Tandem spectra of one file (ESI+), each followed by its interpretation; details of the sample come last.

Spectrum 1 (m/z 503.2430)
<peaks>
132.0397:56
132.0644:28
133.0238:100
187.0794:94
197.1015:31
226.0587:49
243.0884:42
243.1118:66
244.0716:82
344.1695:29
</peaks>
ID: Low-mass fragments fit 132.0644 C5H10NO3+. Eluted at 1.3 min.

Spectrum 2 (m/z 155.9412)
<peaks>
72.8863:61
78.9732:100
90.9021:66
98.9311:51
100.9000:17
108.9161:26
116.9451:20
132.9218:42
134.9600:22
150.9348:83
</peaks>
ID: Likely inorganic or metal-containing ion. Eluted at 0.1 min.

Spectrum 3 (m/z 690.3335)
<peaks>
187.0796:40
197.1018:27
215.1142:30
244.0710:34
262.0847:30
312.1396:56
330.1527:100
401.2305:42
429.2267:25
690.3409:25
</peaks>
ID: Candidate ion formulas, none certain: C36H52NO10S+, score 0.13. Eluted at 1.4 min.

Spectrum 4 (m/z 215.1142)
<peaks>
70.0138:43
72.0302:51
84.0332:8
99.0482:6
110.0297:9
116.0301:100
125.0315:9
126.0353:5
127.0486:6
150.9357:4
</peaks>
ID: Likely inorganic or metal-containing ion. This scan alone may not settle the call. Eluted at 0.5 min.

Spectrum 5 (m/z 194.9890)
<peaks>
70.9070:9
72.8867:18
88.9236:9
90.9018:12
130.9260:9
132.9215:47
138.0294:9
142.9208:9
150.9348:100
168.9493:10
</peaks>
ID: Likely inorganic or metal-containing ion. Eluted at 0.1 min.

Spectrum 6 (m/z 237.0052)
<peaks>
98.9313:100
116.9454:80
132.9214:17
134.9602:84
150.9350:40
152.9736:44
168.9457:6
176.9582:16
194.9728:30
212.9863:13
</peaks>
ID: Likely inorganic or metal-containing ion. Eluted at 0.1 min.

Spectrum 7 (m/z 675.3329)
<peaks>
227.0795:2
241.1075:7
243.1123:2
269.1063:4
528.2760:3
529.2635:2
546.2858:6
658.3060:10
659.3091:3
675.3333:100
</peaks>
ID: Candidate ion formulas, none certain: C29H52N2NaO14+, score 0.34; C26H51N4O16+, score 0.26. Precursor loses NH3 to 658.3060, C5H7NO3 to 546.2858. Eluted at 0.7 min.

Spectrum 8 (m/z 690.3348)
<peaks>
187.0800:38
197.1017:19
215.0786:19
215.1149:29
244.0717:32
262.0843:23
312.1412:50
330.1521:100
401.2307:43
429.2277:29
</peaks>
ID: Candidate ion formulas, none certain: C36H52NO10S+, score 0.28. Eluted at 2.0 min.

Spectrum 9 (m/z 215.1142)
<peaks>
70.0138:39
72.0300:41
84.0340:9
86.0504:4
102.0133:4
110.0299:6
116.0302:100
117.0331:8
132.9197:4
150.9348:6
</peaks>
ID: Likely inorganic or metal-containing ion. This scan alone may not settle the call. Eluted at 0.6 min.

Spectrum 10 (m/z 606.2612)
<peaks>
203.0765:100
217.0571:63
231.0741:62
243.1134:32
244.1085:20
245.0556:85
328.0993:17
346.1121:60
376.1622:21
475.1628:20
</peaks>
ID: Unknown. Eluted at 1.8 min.

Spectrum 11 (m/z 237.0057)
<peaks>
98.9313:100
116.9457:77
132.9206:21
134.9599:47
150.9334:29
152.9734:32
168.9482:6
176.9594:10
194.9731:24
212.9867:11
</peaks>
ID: Likely inorganic or metal-containing ion. Eluted at 0.2 min.

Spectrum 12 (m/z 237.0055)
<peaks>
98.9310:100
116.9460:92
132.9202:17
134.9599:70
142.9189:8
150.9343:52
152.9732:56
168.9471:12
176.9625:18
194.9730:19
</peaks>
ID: Likely inorganic or metal-containing ion. Eluted at 0.1 min.

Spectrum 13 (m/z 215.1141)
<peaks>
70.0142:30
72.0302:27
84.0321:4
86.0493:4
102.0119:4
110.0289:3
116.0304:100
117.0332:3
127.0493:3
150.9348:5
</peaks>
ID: Likely inorganic or metal-containing ion. This scan alone may not settle the call. Eluted at 0.6 min.

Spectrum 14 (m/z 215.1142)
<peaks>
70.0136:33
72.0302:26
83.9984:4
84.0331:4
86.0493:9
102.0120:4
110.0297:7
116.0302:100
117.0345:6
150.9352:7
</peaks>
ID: Likely inorganic or metal-containing ion. This scan alone may not settle the call. Eluted at 0.6 min.

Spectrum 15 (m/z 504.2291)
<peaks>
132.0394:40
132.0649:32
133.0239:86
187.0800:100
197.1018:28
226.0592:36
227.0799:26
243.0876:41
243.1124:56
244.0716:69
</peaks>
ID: Low-mass fragments fit 132.0649 C5H10NO3+. Eluted at 1.3 min.

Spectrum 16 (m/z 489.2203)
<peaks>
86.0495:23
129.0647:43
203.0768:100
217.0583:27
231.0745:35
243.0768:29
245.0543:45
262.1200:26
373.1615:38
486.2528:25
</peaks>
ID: No annotation. Eluted at 1.5 min.

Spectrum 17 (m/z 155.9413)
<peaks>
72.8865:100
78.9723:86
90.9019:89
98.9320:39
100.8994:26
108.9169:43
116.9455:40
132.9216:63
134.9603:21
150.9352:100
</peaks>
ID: Likely inorganic or metal-containing ion. Eluted at 0.0 min.

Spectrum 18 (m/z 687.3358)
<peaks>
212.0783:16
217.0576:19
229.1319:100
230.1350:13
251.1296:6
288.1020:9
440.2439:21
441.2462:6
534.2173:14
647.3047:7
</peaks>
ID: No annotation. Eluted at 3.3 min.

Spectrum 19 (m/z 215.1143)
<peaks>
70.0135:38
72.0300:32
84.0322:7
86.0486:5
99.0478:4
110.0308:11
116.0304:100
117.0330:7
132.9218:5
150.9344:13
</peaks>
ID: Likely inorganic or metal-containing ion. This scan alone may not settle the call. Eluted at 0.7 min.

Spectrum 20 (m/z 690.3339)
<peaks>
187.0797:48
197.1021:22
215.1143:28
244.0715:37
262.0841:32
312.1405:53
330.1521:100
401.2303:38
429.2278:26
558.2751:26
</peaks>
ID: Candidate ion formulas, none certain: C36H52NO10S+, score 0.11. Eluted at 1.5 min.

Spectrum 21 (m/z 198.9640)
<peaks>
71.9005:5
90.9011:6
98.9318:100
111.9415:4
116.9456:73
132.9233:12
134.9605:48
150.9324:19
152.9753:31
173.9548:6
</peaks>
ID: Likely inorganic or metal-containing ion. Eluted at 4.3 min.

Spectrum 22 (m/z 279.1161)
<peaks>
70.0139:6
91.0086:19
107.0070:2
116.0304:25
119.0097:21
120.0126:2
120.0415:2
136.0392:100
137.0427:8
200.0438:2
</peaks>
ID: Candidate ion formulas, none certain: C14H19N2O2S+, score 0.30. Eluted at 0.7 min.

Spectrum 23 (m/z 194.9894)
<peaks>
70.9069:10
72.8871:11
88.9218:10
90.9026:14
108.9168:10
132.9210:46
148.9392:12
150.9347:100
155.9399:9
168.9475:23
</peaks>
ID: Likely inorganic or metal-containing ion. Eluted at 0.2 min.

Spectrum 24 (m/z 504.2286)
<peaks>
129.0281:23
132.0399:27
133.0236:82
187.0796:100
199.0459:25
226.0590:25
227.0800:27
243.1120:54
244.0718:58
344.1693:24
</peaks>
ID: Unknown. Eluted at 1.4 min.

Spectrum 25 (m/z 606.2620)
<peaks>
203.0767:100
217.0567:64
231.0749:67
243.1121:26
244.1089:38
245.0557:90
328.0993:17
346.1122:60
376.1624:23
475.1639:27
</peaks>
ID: No annotation. Eluted at 1.7 min.

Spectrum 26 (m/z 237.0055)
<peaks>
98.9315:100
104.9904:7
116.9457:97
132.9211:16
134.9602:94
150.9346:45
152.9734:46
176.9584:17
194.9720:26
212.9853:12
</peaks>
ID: Likely inorganic or metal-containing ion. Eluted at 0.1 min.

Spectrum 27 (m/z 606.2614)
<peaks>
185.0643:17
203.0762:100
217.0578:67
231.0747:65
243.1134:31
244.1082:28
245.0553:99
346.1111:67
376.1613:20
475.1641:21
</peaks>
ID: Unassigned. Eluted at 1.8 min.

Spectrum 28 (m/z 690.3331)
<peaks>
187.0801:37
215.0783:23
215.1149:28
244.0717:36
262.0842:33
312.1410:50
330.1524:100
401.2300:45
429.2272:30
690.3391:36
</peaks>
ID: Candidate ion formulas, none certain: C36H52NO10S+, score 0.14. Eluted at 1.4 min.

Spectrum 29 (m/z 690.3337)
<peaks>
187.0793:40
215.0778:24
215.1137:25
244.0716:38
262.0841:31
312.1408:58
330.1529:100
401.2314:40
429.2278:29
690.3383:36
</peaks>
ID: Candidate ion formulas, none certain: C36H52NO10S+, score 0.41. Eluted at 1.3 min.

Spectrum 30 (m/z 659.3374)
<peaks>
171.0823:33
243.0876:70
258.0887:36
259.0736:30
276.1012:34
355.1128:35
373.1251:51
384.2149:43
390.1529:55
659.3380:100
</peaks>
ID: Candidate ion formulas, none certain: C30H51N4O10S+, score 0.09. Eluted at 2.4 min.

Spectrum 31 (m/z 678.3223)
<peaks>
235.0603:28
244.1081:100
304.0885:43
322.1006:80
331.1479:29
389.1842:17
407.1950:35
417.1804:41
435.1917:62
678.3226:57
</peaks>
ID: Candidate ion formulas, none certain: C37H48N3O7S+, score 0.08. Eluted at 2.3 min.

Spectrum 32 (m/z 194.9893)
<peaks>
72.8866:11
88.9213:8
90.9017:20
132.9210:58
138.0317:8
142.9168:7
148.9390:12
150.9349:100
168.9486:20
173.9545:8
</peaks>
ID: Likely inorganic or metal-containing ion. Eluted at 0.1 min.

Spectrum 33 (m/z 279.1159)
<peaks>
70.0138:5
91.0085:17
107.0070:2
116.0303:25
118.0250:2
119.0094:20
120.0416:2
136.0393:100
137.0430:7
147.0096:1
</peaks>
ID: Candidate ion formulas, none certain: C14H19N2O2S+, score 0.16. Eluted at 0.8 min.

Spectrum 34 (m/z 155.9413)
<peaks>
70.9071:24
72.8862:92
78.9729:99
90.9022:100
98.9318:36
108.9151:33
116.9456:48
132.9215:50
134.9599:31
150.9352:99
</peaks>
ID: Likely inorganic or metal-containing ion. Eluted at 0.1 min.

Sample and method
Organism: Paenibacillus peoriae
MS platform: impact HD
Medium: DSMZ medium 535
Extract: water
Setting: growth temperature 30 C
Strain: DSM 8320
Title: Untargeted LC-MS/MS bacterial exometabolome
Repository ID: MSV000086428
